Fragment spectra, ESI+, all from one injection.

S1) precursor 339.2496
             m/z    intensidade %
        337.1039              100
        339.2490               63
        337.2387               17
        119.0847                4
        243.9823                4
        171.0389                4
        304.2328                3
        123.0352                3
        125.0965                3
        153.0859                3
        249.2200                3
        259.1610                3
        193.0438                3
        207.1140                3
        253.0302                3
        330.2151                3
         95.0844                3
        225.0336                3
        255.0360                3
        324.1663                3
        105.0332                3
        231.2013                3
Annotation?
Best ion formula, uncertain: C18H36NaO4+. This scan alone may not settle the call. Some main peaks are unassigned, so the spectrum may be mixed. RT 334 s.

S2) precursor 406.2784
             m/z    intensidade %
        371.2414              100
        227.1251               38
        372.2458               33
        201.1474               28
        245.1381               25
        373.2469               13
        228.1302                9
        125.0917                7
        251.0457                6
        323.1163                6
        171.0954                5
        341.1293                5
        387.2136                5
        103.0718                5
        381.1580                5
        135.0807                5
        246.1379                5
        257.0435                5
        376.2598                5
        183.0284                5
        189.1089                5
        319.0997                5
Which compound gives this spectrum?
Best ion formula, uncertain: C20H40NO7+. This ion alone may not settle the call. Estimated probability 0.62. RT 331 s.
Peak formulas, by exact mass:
- 135.0807 C9H11O+
- 183.0284 C8H7O5+
- 189.1089 C9H17O4+
- 201.1474 C11H21O3+
- 245.1381 C12H21O5+
- 371.2414 C20H35O6+

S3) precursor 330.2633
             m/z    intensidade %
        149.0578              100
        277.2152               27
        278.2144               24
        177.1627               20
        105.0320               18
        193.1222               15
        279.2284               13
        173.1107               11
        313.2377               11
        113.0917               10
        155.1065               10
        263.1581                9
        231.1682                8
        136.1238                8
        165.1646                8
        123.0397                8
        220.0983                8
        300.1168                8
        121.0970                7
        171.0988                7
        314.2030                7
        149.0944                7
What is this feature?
Best ion formula, uncertain: C18H36NO4+. Estimated probability 0.69. RT 314 s.
Peak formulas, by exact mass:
- 105.0320 C7H5O+
- 149.0578 C9H9O2+
- 149.0944 C10H13O+
- 155.1065 C9H15O2+
- 165.1646 C12H21+
- 171.0988 C9H15O3+
- 177.1627 C13H21+
- 277.2152 C18H29O2+
- 313.2377 C18H33O4+

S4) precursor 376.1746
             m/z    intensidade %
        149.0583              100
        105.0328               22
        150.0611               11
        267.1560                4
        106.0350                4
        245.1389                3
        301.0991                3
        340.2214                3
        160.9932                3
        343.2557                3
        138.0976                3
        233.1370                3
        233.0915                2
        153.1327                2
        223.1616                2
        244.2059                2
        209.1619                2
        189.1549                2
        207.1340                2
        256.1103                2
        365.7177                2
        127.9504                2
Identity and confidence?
Likely Triethylene glycol dibenzoate, O=C(OCCOCCOCCOC(=O)c1ccccc1)c1ccccc1 (C20H22O6, [M+NH4]+). This scan alone may not settle the call. Estimated probability 0.82. RT 326 s.
Peak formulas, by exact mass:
- 105.0328 C7H5O+ benzoyl
- 149.0583 C9H9O2+ (*CCOC(=O)c1ccccc1)
- 267.1560 C15H23O4+
Possible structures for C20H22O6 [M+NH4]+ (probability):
- Triethylene glycol dibenzoate, O=C(OCCOCCOCCOC(=O)c1ccccc1)c1ccccc1: 0.82
- something else: 0.18

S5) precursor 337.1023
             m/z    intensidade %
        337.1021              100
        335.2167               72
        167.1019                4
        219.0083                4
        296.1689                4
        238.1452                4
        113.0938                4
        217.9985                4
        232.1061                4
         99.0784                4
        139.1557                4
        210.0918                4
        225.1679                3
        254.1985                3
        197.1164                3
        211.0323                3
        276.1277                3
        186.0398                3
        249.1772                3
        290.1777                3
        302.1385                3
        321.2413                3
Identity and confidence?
Best ion formula, uncertain: C18H18NaO5+. This ion alone may not settle the call. RT 317 s.

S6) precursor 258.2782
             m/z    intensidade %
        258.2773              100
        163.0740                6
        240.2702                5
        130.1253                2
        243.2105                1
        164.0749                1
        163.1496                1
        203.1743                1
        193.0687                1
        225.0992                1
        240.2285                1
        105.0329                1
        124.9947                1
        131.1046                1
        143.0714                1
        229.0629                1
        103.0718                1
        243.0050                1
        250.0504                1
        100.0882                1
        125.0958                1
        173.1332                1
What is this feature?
Best ion formula, uncertain: C16H36NO+. This scan alone may not settle the call. RT 329 s.

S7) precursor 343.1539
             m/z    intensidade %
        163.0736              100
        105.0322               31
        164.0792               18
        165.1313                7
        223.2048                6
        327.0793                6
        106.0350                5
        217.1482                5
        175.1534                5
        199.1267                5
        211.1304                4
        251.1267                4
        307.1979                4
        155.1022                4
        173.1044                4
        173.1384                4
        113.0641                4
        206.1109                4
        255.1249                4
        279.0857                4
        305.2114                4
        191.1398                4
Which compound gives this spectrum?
[M+H]+ of C20H22O5; best candidate, uncertain: Di(propylene glycol) dibenzoate, CC(COCC(C)OC(=O)c1ccccc1)OC(=O)c1ccccc1. Estimated probability 0.52. RT 329 s.
Peak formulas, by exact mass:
- 105.0322 C7H5O+
- 163.0736 C10H11O2+
- 211.1304 C12H19O3+
- 251.1267 C14H19O4+
Possible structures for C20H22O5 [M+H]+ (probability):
- Di(propylene glycol) dibenzoate, CC(COCC(C)OC(=O)c1ccccc1)OC(=O)c1ccccc1: 0.52
- 2-(2-benzoyloxypropoxy)propyl benzoate, CC(COC(=O)c1ccccc1)OCC(C)OC(=O)c1ccccc1: 0.08
- 3-(3-benzoyloxypropoxy)propyl benzoate, O=C(OCCCOCCCOC(=O)c1ccccc1)c1ccccc1: 0.07
- something else: 0.33

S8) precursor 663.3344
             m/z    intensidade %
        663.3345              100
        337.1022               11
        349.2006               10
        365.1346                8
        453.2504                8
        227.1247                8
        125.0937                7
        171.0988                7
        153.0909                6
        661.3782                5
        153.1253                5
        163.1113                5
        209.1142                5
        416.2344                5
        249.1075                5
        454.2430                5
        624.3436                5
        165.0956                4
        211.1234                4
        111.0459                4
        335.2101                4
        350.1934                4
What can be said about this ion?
C33H52NaO12+; most likely C33H52O12 as [M+Na]+. No structure assigned. This ion alone may not settle the call. Estimated probability 0.81. RT 333 s.
Peak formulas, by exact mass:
- 153.0909 C9H13O2+
- 163.1113 C11H15O+
- 249.1075 C12H18NaO4+
- 453.2504 C24H37O8+
- 663.3345 C33H52NaO12+ (precursor)

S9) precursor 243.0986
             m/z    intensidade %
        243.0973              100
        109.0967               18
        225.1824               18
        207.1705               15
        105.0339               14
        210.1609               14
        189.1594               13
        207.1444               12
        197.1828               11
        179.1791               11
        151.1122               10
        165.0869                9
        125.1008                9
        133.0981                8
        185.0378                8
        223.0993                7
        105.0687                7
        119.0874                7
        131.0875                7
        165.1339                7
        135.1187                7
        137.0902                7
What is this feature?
Composition C13H16NaO3+; not identified further. This ion alone may not settle the call. RT 317 s.

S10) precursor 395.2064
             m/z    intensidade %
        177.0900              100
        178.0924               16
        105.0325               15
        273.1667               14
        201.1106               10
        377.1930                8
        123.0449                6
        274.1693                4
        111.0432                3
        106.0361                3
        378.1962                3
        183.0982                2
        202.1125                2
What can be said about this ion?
Best ion formula, uncertain: C21H31O7+. Estimated probability 0.69. RT 315 s.
Peak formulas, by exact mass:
- 105.0325 C7H5O+
- 123.0449 C7H7O2+
- 177.0900 C11H13O2+
- 201.1106 C10H17O4+
- 273.1667 C14H25O5+
- 377.1930 C21H29O6+

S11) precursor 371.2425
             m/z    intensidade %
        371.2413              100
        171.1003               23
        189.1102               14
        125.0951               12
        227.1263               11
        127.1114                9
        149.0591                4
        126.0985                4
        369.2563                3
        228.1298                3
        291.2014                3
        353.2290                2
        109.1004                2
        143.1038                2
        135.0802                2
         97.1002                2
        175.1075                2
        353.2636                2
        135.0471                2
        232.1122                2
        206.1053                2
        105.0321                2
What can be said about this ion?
Best ion formula, uncertain: C20H35O6+. This scan alone may not settle the call. Estimated probability 0.71. RT 331 s.
Peak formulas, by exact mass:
- 97.1002 C7H13+
- 105.0321 C7H5O+
- 109.1004 C8H13+
- 125.0951 C8H13O+
- 127.1114 C8H15O+
- 135.0802 C9H11O+
- 149.0591 C9H9O2+
- 171.1003 C9H15O3+
- 189.1102 C9H17O4+
- 227.1263 C12H19O4+
- 353.2290 C20H33O5+
- 371.2413 C20H35O6+ (precursor)

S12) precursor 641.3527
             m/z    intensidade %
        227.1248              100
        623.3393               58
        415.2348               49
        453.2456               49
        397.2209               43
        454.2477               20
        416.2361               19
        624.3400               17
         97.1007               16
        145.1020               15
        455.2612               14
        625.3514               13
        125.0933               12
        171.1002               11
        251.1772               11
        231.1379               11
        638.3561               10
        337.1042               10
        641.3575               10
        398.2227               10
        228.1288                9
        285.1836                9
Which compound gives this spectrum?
Best ion formula, uncertain: C33H53O12+. This ion alone may not settle the call. Estimated probability 0.59. RT 333 s.
Peak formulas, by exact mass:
- 97.1007 C7H13+
- 145.1020 C11H13+
- 171.1002 C9H15O3+
- 227.1248 C12H19O4+
- 231.1379 C15H19O2+
- 251.1772 C19H23+
- 285.1836 C19H25O2+
- 337.1042 C20H17O5+
- 397.2209 C21H33O7+
- 415.2348 C21H35O8+
- 453.2456 C24H37O8+
- 455.2612 C24H39O8+
- 623.3393 C33H51O11+

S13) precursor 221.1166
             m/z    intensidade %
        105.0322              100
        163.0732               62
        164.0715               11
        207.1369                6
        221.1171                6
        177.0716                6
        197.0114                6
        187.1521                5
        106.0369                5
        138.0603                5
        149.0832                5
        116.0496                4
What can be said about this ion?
Composition C13H17O3+; not identified further. This scan alone may not settle the call. Estimated probability 0.95. RT 317 s.
Peak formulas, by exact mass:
- 105.0322 C7H5O+
- 163.0732 C10H11O2+
- 221.1171 C13H17O3+ (precursor)

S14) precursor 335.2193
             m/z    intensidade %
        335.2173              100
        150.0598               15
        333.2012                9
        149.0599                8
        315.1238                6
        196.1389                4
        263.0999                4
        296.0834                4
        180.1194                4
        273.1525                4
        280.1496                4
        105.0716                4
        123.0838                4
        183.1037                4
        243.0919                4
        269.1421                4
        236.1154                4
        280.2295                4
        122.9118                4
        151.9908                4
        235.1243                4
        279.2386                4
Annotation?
Best ion formula, uncertain: C20H31O4+. This scan alone may not settle the call. RT 318 s.

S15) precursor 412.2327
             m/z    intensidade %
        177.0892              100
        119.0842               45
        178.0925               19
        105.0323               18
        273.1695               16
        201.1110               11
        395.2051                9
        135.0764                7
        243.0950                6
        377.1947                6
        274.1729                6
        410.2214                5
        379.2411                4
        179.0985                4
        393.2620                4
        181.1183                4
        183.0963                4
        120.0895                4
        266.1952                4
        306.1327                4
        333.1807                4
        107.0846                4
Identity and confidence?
C21H34NO7+; most likely C21H30O7 as [M+NH4]+. No structure assigned. Estimated probability 0.82. RT 316 s.
Peak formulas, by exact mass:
- 105.0323 C7H5O+
- 119.0842 C9H11+
- 177.0892 C11H13O2+
- 201.1110 C10H17O4+
- 273.1695 C14H25O5+
- 377.1947 C21H29O6+
- 395.2051 C21H31O7+

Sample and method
Organism: Homo sapiens
MS platform: maXis
Preparation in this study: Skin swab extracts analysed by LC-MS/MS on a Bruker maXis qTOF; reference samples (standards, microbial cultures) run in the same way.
Run details: material: skin swab
Project: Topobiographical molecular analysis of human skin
